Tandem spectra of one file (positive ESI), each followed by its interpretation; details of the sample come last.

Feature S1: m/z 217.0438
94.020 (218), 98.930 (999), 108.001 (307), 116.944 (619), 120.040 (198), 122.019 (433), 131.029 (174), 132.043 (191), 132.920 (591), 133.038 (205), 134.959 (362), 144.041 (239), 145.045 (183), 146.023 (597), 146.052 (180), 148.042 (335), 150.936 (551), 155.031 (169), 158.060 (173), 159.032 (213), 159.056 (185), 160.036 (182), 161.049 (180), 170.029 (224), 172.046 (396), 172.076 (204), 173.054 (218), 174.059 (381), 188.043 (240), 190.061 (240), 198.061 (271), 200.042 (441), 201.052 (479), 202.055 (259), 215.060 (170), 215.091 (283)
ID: Reads as inorganic or metal-containing ion. A better scan would help confirm this. tR 2.2 min.

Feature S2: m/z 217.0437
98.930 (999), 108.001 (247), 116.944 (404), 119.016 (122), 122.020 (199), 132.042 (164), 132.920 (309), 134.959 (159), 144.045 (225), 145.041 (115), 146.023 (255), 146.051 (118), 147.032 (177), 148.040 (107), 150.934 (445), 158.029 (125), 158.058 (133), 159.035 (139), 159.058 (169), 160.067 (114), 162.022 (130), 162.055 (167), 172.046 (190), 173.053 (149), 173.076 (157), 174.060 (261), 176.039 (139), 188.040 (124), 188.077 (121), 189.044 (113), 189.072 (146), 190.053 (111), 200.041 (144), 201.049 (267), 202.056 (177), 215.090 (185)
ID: Reads as inorganic or metal-containing ion. A better scan would help confirm this. tR 2.2 min.

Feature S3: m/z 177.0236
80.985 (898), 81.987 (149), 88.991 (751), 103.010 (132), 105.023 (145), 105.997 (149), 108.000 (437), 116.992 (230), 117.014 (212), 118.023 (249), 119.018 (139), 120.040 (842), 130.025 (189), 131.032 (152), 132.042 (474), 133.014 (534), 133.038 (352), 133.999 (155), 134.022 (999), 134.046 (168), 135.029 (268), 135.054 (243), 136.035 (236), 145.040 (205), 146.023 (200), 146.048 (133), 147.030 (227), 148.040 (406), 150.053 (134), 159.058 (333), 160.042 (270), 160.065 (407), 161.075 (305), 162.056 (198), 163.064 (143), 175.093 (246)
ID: Probably not a sample metabolite as such: calcium adduct ion, CaC5H12NOCl+. tR 2.6 min.

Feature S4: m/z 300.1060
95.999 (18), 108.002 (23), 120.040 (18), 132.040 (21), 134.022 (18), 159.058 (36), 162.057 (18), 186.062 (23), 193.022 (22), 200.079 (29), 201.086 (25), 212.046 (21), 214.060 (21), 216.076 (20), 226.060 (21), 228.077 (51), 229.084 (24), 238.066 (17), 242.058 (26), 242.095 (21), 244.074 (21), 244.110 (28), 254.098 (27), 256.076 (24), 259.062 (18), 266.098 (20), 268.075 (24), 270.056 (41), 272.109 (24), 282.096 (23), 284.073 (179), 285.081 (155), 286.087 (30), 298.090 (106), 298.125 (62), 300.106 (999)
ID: Precursor loses H2O to 282.096, CO to 272.109, C6H12O6 to 120.040. tR 2.6 min.

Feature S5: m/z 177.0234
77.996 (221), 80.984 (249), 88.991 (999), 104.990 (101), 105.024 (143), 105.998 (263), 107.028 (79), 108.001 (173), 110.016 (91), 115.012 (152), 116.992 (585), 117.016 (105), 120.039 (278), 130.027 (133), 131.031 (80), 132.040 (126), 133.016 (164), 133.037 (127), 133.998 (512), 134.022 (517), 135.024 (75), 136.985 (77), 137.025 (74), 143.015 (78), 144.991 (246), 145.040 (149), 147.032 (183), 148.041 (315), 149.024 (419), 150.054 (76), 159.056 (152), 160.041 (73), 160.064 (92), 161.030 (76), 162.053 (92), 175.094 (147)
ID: Probably not a sample metabolite as such: calcium adduct ion, CaC5H12NOCl+. tR 2.6 min.

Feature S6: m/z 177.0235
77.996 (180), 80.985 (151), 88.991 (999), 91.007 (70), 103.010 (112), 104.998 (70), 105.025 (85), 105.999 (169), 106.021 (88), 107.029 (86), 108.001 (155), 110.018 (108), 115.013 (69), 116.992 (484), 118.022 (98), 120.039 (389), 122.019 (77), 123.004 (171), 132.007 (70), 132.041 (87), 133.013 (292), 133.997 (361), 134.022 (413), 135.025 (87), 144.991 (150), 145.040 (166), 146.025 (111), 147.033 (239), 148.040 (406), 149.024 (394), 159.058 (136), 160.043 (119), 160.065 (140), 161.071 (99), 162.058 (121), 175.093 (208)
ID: Probably not a sample metabolite as such: calcium adduct ion, CaC5H12NOCl+. tR 2.6 min.

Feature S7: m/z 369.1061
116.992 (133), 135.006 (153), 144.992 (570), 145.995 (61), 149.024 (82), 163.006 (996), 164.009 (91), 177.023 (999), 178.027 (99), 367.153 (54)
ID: Candidate ion formulas, none certain: C17H16F3N2O4+ 0.13. tR 2.7 min.

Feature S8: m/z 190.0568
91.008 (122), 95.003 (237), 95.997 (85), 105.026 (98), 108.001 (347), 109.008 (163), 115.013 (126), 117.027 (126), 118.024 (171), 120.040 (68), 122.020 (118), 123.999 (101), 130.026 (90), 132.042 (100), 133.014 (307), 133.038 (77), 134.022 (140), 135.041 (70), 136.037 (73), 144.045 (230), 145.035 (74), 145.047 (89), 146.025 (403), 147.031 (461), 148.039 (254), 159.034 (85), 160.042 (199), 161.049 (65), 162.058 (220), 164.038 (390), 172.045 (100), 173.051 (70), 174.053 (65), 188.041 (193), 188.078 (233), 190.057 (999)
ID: Precursor loses H2O to 172.045, CH3NO to 145.035. tR 2.9 min.

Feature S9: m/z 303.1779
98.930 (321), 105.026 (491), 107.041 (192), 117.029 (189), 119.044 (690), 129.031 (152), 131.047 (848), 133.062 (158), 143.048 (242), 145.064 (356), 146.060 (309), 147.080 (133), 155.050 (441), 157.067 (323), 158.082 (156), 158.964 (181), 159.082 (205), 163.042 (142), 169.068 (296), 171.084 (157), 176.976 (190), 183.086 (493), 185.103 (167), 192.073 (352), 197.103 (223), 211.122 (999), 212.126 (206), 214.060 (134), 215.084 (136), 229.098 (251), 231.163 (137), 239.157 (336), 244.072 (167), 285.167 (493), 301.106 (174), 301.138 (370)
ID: Precursor loses H2O to 285.167. tR 2.9 min.

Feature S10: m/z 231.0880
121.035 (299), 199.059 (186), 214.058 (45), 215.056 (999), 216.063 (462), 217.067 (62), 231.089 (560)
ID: Candidate ion formulas, none certain: C10H15O6+ 0.58. If right, neutral C10H14O6, [M+H]+. Assuming C10H15O6+: fragments: 215.056 C9H11O6+, 199.059 C9H11O5+. tR 3.1 min.

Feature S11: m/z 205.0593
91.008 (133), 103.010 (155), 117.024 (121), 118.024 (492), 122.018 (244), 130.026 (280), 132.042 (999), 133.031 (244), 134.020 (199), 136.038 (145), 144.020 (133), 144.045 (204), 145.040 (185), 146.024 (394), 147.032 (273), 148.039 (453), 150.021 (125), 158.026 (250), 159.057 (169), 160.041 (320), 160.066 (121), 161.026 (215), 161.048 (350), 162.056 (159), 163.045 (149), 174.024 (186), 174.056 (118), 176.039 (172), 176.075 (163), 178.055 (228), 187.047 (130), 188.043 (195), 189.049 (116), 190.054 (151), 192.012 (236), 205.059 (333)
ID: Precursor loses H2O to 187.047, C2H5NO2 to 130.026. tR 3.2 min.

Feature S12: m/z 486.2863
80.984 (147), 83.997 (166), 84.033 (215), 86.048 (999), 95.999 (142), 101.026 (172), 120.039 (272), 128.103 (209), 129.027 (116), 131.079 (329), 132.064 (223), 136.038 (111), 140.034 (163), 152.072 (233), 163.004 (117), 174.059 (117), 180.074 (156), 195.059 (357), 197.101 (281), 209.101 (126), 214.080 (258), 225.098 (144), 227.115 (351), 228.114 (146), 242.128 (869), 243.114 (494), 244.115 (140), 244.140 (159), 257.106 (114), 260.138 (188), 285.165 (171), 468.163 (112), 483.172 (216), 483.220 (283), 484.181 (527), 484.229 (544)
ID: Fragments with one fitting formula: 152.072 C8H10NO2+, 140.034 C6H6NO3+. tR 3.2 min.

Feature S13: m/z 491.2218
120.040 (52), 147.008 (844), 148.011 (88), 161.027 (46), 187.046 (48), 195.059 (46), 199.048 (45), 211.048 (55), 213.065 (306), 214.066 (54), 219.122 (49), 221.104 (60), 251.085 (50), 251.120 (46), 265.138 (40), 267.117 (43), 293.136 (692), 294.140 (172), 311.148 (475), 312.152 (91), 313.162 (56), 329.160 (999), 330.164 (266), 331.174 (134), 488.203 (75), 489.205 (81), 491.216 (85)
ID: Candidate ion formulas, none certain: C25H35N2O6S+ 0.09. tR 3.3 min.

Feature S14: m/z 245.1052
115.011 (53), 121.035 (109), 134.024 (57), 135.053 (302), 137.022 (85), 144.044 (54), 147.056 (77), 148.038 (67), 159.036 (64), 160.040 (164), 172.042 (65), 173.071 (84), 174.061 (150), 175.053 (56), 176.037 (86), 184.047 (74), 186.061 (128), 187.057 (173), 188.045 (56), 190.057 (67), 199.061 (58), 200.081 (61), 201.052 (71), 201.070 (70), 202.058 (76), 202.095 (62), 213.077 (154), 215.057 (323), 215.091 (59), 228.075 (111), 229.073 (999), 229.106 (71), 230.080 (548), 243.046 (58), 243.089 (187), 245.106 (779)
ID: Precursor loses CH4O to 213.077. Candidate ion formulas, none certain: C12H13N4O2+ 0.78. If right, neutral C12H12N4O2, [M+H]+. Assuming C12H13N4O2+: peaks explained: 229.073 C11H9N4O2+, 228.075 C12H10N3O2+, 215.091 C11H11N4O+, 215.057 C10H7N4O2+, 213.077 C11H9N4O+, 200.081 C11H10N3O+, 199.061 C10H7N4O+, 188.045 C9H6N3O2+, 173.071 C10H9N2O+, 160.040 C9H6NO2+, 147.056 C8H7N2O+, 144.044 C9H6NO+, 134.024 C7H4NO2+. tR 3.5 min.

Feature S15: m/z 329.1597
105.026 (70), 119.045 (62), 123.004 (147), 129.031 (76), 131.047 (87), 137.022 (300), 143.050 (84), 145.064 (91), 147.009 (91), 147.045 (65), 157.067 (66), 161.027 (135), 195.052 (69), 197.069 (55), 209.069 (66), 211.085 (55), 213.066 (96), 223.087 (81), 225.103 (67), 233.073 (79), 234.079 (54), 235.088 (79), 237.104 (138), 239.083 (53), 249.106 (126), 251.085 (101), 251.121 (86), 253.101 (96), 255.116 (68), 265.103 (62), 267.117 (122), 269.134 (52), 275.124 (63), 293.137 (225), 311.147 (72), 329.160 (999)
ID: Precursor loses H2O to 311.147, 2 H2O to 293.137. tR 3.6 min.

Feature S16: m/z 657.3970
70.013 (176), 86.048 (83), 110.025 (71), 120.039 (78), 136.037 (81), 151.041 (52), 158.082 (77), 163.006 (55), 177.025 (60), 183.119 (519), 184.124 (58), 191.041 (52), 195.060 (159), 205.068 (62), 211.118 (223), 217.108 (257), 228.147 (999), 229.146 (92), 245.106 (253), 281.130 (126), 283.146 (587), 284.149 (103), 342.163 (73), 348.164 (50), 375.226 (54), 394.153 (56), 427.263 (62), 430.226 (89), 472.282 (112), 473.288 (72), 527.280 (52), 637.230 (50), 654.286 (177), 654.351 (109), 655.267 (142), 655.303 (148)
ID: Fragments with one fitting formula: 158.082 C7H12NO3+, 110.025 C5H4NO2+. tR 3.8 min.

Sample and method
Organism: Paenibacillus peoriae
Instrument: impact HD
This injection: time: day 2; material: ground coffee culture extract; extract: 50% methanol in water
Project: Paenibacillus and Pseudomonas | coffee culture | MS POS
MassIVE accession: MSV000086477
